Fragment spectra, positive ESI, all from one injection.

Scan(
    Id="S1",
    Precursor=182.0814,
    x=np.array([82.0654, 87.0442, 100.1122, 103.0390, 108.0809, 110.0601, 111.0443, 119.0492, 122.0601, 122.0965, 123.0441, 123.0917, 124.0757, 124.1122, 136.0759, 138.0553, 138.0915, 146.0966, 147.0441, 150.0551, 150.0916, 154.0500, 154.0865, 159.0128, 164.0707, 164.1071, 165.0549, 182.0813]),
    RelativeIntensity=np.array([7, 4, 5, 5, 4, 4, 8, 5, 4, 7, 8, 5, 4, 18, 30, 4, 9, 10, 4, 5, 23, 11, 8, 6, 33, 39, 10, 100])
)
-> C9H12NO3+; most likely C9H11NO3 as [M+H]+. No structure assigned. Confidence 0.90. Retention time: 1.0 min.
Candidates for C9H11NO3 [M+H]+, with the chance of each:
  Tyrosine, NC(Cc1ccc(O)cc1)C(=O)O (0.10)
  Adrenalone, CNCC(=O)c1ccc(O)c(O)c1 (0.04)
  not listed (0.86)
Assigned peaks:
  82.0654 C5H8N+ loss of C4H4O3
  87.0442 C4H7O2+ loss of C5H5NO
  103.0390 C4H7O3+ loss of C5H5N
  108.0809 C7H10N+ loss of C2H2O3
  110.0601 C6H8NO+ loss of C3H4O2
  111.0443 C6H7O2+ loss of C3H5NO
  119.0492 C8H7O+ loss of CH5NO2
  122.0601 C7H8NO+ loss of C2H4O2
  123.0441 C7H7O2+ loss of C2H5NO
  124.0757 C7H10NO+ loss of C2H2O2
  136.0759 C8H10NO+ loss of CH2O2
  138.0553 C7H8NO2+ loss of C2H4O
  138.0915 C8H12NO+ loss of CO2
  147.0441 C9H7O2+ loss of H2O + NH3
  150.0551 C8H8NO2+ loss of CH4O
  154.0500 C7H8NO3+ loss of C2H4
  154.0865 C8H12NO2+ loss of CO
  164.0707 C9H10NO2+ loss of H2O
  165.0549 C9H9O3+ loss of NH3
  182.0813 precursor

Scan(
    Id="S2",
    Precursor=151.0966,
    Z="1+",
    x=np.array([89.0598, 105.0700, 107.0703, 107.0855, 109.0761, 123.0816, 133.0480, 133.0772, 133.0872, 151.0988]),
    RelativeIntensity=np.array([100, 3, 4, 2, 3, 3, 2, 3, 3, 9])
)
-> Likely Triethylene glycol, OCCOCCOCCO (C6H14O4, [M+H]+). Likely class: Organooxygen compounds. Confidence 0.79. Retention time: 1.1 min.
Candidates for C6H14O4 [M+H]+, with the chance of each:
  Triethylene glycol, OCCOCCOCCO (0.79)
  not listed (0.21)
Assigned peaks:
  89.0598 C4H9O2+ (*CCOCCO)

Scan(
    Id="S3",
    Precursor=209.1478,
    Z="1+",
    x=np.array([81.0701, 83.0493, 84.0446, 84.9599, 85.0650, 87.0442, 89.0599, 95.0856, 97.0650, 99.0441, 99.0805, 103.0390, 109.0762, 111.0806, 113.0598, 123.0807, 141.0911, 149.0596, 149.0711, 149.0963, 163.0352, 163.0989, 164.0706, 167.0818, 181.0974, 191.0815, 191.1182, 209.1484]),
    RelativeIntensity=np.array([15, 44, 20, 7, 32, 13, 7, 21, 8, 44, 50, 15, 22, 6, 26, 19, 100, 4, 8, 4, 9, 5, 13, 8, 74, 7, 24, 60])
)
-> By mass alone: 89.0599 C4H9O2+. No formula scored well. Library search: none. Retention time: 1.1 min.

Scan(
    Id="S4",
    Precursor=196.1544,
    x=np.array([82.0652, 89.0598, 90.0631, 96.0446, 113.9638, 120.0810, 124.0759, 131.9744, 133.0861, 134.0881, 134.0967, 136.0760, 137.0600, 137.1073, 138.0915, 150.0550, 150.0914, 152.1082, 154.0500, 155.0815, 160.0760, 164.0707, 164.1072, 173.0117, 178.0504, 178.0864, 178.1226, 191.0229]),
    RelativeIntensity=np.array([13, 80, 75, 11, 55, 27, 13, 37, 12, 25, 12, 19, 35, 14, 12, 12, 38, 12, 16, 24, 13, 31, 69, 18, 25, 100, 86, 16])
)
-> Likely inorganic or metal-containing ion. This scan alone may not settle the call. Confidence 0.78. Retention time: 1.1 min.

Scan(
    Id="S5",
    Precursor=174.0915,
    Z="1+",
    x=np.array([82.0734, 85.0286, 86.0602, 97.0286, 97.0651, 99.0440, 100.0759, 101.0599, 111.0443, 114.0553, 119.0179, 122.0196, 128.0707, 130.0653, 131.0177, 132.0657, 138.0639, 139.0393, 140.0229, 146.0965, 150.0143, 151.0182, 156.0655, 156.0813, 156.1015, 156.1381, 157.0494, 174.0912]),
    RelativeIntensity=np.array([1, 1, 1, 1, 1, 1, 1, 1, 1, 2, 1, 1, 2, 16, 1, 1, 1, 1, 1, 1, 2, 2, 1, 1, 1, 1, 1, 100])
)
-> Ion formula probably C11H12NO+. Confidence 0.68. Retention time: 1.2 min.
Assigned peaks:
  86.0602 C4H8NO+ loss of C7H4
  130.0653 C9H8N+ loss of C2H4O
  146.0965 C10H12N+ loss of CO
  156.0813 C11H10N+ loss of H2O
  174.0912 precursor

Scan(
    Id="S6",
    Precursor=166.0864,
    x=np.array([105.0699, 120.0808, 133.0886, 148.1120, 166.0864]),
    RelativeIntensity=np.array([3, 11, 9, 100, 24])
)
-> Ion formula C9H12NO2+; adduct and structure open. Some main peaks are unassigned, so the spectrum may be mixed. Retention time: 1.2 min.

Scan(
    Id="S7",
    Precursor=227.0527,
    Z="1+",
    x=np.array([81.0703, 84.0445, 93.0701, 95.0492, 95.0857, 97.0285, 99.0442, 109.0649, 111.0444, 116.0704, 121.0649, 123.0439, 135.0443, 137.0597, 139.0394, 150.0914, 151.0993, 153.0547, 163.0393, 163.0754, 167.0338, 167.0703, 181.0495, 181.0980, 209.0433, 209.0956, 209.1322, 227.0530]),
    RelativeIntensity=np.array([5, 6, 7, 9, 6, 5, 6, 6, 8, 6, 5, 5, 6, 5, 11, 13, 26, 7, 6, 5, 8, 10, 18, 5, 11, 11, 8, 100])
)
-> Ion formula probably C8H12NaO6+. Retention time: 1.2 min.

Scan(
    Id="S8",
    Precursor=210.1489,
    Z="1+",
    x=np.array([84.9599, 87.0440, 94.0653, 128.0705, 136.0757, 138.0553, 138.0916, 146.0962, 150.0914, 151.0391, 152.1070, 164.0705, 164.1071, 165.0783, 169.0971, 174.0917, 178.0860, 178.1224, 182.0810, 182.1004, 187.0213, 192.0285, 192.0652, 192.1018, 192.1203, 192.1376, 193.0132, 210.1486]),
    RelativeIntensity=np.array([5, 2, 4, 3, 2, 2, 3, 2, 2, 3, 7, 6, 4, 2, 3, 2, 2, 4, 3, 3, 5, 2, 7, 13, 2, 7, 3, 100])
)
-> Ion formula probably C12H20NO2+. Retention time: 1.2 min.

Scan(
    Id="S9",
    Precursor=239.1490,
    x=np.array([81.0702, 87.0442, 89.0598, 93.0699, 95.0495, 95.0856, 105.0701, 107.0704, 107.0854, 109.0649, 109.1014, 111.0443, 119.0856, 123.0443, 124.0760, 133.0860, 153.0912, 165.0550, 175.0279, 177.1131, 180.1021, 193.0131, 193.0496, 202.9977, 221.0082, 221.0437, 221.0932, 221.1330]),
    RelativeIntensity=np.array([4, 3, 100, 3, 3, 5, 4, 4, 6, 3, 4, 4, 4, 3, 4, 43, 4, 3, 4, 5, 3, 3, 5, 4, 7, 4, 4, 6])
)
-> Tentatively pentaethylene glycol, OCCOCCOCCOCCOCCO or a related isomer (C10H22O6, [M+H]+). Likely class: Organooxygen compounds. Confidence 0.62. Retention time: 1.3 min.
Candidates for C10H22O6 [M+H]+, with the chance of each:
  pentaethylene glycol, OCCOCCOCCOCCOCCO (0.43)
  not listed (0.57)
Assigned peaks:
  81.0702 C6H9+ loss of C4H14O6
  89.0598 C4H9O2+ loss of C6H14O4
  95.0856 C7H11+ loss of C3H12O6
  107.0854 C8H11+ loss of C2H12O6
  109.1014 C8H13+ loss of C2H10O6
  133.0860 C6H13O3+ loss of C4H10O3
  177.1131 C8H17O4+ loss of C2H6O2

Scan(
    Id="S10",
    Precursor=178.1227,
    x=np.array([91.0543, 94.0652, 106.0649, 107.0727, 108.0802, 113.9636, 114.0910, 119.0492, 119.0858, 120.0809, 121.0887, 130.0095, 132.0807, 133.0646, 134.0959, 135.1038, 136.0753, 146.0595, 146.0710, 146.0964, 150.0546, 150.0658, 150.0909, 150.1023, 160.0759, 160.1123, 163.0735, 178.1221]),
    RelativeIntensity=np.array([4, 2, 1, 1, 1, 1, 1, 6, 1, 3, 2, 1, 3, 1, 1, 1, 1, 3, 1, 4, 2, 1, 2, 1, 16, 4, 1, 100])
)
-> Ion formula C11H16NO+; adduct and structure open. Confidence 1.00. Retention time: 1.4 min.
Assigned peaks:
  91.0543 C7H7+ loss of C4H9NO
  94.0652 C6H8N+ loss of C5H8O
  106.0649 C7H8N+ loss of C4H8O
  108.0802 C7H10N+ loss of C4H6O
  114.0910 C6H12NO+ loss of C5H4
  119.0492 C8H7O+ loss of C3H9N
  119.0858 C9H11+ loss of C2H5NO
  120.0809 C8H10N+ loss of C3H6O
  132.0807 C9H10N+ loss of C2H6O
  133.0646 C9H9O+ loss of C2H7N
  134.0959 C9H12N+ loss of C2H4O
  136.0753 C8H10NO+ loss of C3H6
  146.0964 C10H12N+ loss of CH4O
  150.0909 C9H12NO+ loss of C2H4
  160.1123 C11H14N+ loss of H2O
  178.1221 precursor

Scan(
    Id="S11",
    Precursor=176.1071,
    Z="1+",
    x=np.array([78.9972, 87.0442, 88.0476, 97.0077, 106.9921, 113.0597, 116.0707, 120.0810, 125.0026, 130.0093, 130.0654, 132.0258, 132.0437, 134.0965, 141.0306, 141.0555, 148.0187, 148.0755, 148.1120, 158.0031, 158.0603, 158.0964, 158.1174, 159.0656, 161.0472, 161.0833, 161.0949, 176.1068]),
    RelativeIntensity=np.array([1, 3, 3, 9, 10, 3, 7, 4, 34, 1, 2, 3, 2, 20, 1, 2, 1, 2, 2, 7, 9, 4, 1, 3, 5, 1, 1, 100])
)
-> Ion formula C11H14NO+; adduct and structure open. Retention time: 1.4 min.

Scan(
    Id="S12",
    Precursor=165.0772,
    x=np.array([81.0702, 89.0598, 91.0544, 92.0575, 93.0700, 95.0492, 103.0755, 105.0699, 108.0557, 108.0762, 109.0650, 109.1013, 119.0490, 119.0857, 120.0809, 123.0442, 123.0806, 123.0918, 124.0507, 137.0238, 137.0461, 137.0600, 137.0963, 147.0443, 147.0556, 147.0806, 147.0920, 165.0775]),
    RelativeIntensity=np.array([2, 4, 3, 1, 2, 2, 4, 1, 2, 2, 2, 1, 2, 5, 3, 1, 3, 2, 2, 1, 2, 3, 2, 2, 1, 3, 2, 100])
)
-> Neutral losses: C2H4 to 137.0461. By mass alone: 137.0600 C8H9O2+, 137.0461 C5H5N4O+, 124.0507 C5H6N3O+, 123.0806 C8H11O+, 123.0442 C7H7O2+, 120.0809 C8H10N+, 119.0857 C9H11+, 109.0650 C7H9O+, 108.0557 C5H6N3+, 105.0699 C8H9+, 103.0755 C5H11O2+, 95.0492 C6H7O+, 93.0700 C7H9+, 91.0544 C7H7+, 89.0598 C4H9O2+. No formula scored well. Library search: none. Retention time: 1.4 min.

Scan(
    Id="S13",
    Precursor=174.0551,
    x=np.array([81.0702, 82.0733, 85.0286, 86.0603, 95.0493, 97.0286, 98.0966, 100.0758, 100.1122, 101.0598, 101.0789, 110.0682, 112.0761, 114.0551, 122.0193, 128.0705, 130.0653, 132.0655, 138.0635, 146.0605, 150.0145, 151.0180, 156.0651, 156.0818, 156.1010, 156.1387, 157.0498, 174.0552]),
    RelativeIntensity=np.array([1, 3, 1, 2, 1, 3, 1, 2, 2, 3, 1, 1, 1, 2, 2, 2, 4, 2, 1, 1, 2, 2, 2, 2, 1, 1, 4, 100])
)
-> C10H8NO2+; most likely C10H7NO2 as [M+H]+. No structure assigned. Retention time: 1.5 min.

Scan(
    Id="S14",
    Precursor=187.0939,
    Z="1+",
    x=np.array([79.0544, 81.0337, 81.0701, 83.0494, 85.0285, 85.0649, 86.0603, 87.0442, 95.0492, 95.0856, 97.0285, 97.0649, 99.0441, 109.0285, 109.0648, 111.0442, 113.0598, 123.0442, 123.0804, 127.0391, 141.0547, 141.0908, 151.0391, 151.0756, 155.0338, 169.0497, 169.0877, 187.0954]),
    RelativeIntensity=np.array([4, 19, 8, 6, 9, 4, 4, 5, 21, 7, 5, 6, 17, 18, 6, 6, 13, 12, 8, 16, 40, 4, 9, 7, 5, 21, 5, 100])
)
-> Ion formula C7H16NaO4+; adduct and structure open. Another ion of the same compound would help confirm this. Retention time: 1.5 min.

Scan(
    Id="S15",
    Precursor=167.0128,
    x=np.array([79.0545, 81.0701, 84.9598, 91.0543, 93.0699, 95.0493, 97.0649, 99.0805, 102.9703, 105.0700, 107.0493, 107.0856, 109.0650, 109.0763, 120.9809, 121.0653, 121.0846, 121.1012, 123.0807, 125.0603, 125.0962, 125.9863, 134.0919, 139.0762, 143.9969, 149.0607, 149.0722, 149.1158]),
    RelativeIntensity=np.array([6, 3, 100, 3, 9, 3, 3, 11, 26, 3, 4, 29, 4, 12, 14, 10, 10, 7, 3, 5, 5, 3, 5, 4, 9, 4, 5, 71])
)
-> Likely inorganic or metal-containing ion. This scan alone may not settle the call. Confidence 0.78. Retention time: 1.6 min.

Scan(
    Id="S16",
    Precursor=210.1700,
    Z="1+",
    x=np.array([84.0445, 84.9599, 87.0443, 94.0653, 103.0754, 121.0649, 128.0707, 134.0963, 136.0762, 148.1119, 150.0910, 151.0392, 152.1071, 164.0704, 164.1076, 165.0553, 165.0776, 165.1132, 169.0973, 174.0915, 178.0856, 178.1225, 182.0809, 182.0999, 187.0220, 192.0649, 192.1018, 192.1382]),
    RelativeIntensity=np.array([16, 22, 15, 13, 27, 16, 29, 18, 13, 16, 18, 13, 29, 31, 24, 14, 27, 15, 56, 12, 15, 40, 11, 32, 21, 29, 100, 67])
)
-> Neutral losses: C2H7N to 165.1132. By mass alone: 165.1132 C8H13N4+. No formula scored well. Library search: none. Retention time: 1.6 min.

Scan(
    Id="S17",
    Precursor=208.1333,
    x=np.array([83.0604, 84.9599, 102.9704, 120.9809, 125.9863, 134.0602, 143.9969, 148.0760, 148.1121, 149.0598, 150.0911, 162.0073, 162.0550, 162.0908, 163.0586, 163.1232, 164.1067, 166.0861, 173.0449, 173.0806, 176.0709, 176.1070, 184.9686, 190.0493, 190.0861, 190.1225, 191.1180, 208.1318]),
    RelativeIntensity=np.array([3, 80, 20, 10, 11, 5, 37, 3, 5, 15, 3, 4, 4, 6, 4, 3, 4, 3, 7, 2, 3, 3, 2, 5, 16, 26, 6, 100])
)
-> Neutral losses: H2O to 190.1225, C3H9N to 149.0598. By mass alone: 164.1067 C10H14NO+, 148.1121 C10H14N+. No formula scored well. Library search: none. Retention time: 1.8 min.

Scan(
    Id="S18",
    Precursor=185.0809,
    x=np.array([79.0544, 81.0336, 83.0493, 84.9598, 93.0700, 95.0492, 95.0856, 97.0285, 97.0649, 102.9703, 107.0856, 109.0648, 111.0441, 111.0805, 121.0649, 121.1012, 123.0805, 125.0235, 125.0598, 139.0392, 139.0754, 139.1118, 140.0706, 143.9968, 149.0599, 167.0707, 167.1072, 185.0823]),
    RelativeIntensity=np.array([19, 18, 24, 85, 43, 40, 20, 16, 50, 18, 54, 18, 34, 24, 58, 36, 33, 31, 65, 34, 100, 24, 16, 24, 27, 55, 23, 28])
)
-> C9H13O4+; most likely C9H12O4 as [M+H]+. No structure assigned. Confidence 0.79. Retention time: 1.8 min.
Assigned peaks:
  79.0544 C6H7+ loss of C3H6O4
  81.0336 C5H5O+ loss of C4H8O3
  83.0493 C5H7O+ loss of C4H6O3
  93.0700 C7H9+ loss of C2H4O4
  95.0492 C6H7O+ loss of C3H6O3
  95.0856 C7H11+ loss of C2H2O4
  97.0285 C5H5O2+ loss of C4H8O2
  97.0649 C6H9O+ loss of C3H4O3
  107.0856 C8H11+ loss of CH2O4
  109.0648 C7H9O+ loss of C2H4O3
  111.0441 C6H7O2+ loss of C3H6O2
  111.0805 C7H11O+ loss of C2H2O3
  121.0649 C8H9O+ loss of CH2O2 + H2O
  123.0805 C8H11O+ loss of CH2O3
  125.0235 C6H5O3+ loss of C3H8O
  125.0598 C7H9O2+ loss of C2H4O2
  139.0392 C7H7O3+ loss of C2H6O
  139.0754 C8H11O2+ loss of CH2O2
  149.0599 C9H9O2+ loss of 2 H2O
  167.0707 C9H11O3+ loss of H2O
  185.0823 precursor

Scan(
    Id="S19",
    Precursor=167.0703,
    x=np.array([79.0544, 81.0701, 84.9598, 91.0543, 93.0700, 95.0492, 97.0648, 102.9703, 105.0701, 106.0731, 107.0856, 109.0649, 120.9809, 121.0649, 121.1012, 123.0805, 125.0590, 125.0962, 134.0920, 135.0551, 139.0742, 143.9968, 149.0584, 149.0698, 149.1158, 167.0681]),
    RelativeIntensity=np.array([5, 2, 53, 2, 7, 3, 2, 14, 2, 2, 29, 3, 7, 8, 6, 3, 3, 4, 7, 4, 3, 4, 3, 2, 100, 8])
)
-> C9H11O3+; most likely C9H10O3 as [M+H]+. No structure assigned. Some main peaks are unassigned, so the spectrum may be mixed. Retention time: 1.8 min.

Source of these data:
Source given for the study: environmental samples
Instrument: Q Exactive
Preparation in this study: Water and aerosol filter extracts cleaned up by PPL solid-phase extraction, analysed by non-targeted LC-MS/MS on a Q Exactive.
Material: aerosol filter extract
Data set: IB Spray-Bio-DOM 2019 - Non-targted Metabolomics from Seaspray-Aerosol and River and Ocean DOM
